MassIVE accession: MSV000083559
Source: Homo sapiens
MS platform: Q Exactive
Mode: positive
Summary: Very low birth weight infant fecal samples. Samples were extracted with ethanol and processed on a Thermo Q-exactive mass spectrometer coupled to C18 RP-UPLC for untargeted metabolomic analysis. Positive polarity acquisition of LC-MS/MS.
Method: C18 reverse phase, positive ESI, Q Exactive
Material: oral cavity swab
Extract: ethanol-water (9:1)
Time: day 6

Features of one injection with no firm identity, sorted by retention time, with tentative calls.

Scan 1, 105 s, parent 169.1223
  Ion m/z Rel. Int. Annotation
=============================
  79.0544        10 C6H7+ loss of C4H10O2
  81.0700        24 C6H9+ loss of C4H8O2
  93.0699        10 C7H9+ loss of C3H8O2
  95.0855        32 C7H11+ loss of C3H6O2
  99.0440        21 C5H7O2+ loss of C5H10
 105.0699        12 C8H9+ loss of C2H8O2
 109.0284        33
 109.0648        20 C7H9O+ loss of C3H8O
 111.0441        11 C6H7O2+ loss of C4H10
 111.0804        11 C7H11O+ loss of C3H6O
 123.0803        34
 126.0311        19
 141.0546       100
 151.0754        16
Call: C10H17O2+; most likely C10H16O2 as [M+H]+. No structure assigned. (p = 0.98)

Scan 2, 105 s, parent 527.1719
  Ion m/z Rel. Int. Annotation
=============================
 137.0597        20 C8H9O2+
 140.0680        25
 151.0754        17 C9H11O2+
 185.0806        14 C9H13O4+
 215.0702        30 C13H11O3+
 267.1203        55 C12H20NaO5+
 269.1354        19 C12H22NaO5+
 281.1349        27 C13H22NaO5+
 283.1508        84 C13H24NaO5+
 293.1167        42 C19H17O3+
 311.1265        16
 317.1381        31 C18H21O5+
 329.0846        18
 527.1729       100 C22H32NaO13+ precursor
Call: Best ion formula, uncertain: C22H32NaO13+. (p = 0.67)

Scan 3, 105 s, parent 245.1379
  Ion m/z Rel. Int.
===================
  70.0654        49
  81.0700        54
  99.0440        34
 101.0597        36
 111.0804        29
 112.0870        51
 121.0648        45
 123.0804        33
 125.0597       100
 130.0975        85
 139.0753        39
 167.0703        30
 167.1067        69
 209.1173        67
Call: Mass differences fit 2 H2O to 209.1173. Fragments with one fitting formula: 81.0700 C6H9+, 70.0654 C4H8N+. Possible markers: 70.0654 (proline immonium). Formula: undetermined. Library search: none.

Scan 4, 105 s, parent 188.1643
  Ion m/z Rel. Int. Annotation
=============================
  79.0544        15 C6H7+ loss of C4H15NO2
  81.0700        30 C6H9+ loss of C4H13NO2
  86.0601        31 C4H8NO+ loss of C6H14O
  87.0441        41 C4H7O2+ loss of C6H15N
  95.0855        46 C7H11+ loss of C3H11NO2
 102.1277        15 C6H16N+ loss of C4H6O2
 105.0698        14
 123.0804       100
 124.0837        14
 141.0909        15
 151.0753        18
 169.0859         6
 170.1539         6 C10H20NO+ loss of H2O
 188.1644        62 C10H22NO2+ precursor
Call: Composition C10H22NO2+; not identified further. Class: Carboxylic acids and derivatives. (p = 0.99)

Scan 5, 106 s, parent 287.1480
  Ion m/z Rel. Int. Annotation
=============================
 107.0491        34 C7H7O+ loss of C7H16O5
 108.0524         2
 135.0804        16
 163.0754        50
 164.0788         6
 167.0703       100 C9H11O3+ loss of C5H12O3
 168.0736        11
 193.0859         7 C11H13O3+ loss of C3H10O3
 195.1015        37 C11H15O3+ loss of C3H8O3
 196.1049         5
 211.0964         7 C11H15O4+ loss of C3H8O2
 213.1121        33 C11H17O4+ loss of C3H6O2
 214.1153         4
 253.1069         4 C13H17O5+ loss of CH6O
Call: C14H23O6+; most likely C14H22O6 as [M+H]+. No structure assigned. (p = 0.87).
Candidates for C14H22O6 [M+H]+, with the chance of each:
- COc1cc(CCCO)cc(OC)c1OC(CO)CO: 14%
- none of these: 86%

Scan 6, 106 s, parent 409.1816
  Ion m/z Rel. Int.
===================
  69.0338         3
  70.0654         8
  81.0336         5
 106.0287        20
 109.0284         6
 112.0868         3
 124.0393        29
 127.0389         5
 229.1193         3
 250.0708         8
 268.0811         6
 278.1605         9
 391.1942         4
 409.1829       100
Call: Mass differences fit C6H12O6 to 229.1193. Fragments with one fitting formula: 70.0654 C4H8N+, 69.0338 C4H5O+. Possible markers: 70.0654 (proline immonium). Formula: undetermined. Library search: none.

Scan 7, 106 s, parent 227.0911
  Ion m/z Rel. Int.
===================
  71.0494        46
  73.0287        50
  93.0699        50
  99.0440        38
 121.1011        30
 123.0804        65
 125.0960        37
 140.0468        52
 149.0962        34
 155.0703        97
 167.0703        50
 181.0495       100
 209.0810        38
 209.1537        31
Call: Mass differences fit H2O to 209.0810, C2H6O to 181.0495, C2H4O2 to 167.0703. Fragments with one fitting formula: 93.0699 C7H9+, 73.0287 C3H5O2+, 71.0494 C4H7O+. Formula: undetermined. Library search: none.

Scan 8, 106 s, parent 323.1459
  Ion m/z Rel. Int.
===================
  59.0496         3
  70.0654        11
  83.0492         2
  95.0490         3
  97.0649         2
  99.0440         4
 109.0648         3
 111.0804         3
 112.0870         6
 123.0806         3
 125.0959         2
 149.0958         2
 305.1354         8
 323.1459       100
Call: Mass differences fit H2O to 305.1354. Fragments with one fitting formula: 70.0654 C4H8N+, 59.0496 C3H7O+. Possible markers: 70.0654 (proline immonium). Formula: undetermined. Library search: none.
